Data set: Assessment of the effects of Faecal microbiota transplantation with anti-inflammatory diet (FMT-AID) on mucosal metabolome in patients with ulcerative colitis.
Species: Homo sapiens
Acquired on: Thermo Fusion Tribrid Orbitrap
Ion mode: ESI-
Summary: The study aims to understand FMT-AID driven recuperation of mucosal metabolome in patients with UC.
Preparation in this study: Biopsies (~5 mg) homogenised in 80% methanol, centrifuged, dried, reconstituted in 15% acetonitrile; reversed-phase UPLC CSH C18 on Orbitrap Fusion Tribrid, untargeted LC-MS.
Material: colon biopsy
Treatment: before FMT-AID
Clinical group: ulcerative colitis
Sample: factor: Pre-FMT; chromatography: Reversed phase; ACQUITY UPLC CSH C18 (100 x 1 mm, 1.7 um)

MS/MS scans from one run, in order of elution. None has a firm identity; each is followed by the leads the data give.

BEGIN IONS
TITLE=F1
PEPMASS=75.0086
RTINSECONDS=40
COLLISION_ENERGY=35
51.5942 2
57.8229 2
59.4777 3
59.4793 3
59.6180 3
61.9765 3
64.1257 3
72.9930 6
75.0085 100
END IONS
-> Composition C2H3O3-; not identified further. This scan alone may not settle the call.

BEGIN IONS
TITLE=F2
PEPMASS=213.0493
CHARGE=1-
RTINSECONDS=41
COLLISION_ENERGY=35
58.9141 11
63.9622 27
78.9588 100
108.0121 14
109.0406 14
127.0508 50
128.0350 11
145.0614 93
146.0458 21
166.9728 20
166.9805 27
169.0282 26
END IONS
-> Composition C6H10N2NaO5-; not identified further. Another ion of the same compound would help confirm this. Some main peaks are unassigned, so the spectrum may be mixed.

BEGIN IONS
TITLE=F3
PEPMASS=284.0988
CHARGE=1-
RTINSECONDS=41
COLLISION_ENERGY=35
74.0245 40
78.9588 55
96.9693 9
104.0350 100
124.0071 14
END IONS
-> Ion formula probably C9H18NO9-. Confidence 0.60.
Possible structures for C9H19NO9 [M-H]- (probability): NC(CO)C(=O)OC(O)C(O)C(O)C(O)C(O)CO (in silico) 0.15; other 0.85
Peak assignments: 74.0245 = C2H4NO2-; 104.0350 = C3H6NO3- (loss of C6H12O6)

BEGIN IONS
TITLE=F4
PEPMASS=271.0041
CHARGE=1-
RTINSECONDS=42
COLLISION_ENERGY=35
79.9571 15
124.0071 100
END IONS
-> Ion formula probably C4H12N2NaO6S2-. Another ion of the same compound would help confirm this. Confidence 0.81.
Peak assignments: 124.0071 = C2H6NO3S- (loss of C2H6NNaO3S)

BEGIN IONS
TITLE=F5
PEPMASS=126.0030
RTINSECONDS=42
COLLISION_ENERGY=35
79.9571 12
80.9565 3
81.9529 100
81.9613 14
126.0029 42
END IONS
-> Reads as inorganic or metal-containing ion. Confidence 0.80.

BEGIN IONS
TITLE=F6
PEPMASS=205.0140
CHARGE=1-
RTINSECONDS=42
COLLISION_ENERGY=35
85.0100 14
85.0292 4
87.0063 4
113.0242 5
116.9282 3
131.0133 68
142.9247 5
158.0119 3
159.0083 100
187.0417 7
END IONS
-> Reads as inorganic or metal-containing ion. This scan alone may not settle the call. Confidence 0.78.

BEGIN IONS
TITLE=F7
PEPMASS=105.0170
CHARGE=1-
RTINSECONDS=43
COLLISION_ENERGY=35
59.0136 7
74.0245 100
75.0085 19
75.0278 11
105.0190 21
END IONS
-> Ion formula probably C3H5O4-. Some main peaks are unassigned, so the spectrum may be mixed.

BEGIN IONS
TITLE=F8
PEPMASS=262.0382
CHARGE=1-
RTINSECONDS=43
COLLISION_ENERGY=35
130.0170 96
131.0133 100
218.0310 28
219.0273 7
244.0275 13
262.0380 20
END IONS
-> Reads as metal adduct ion. Confidence 0.60.
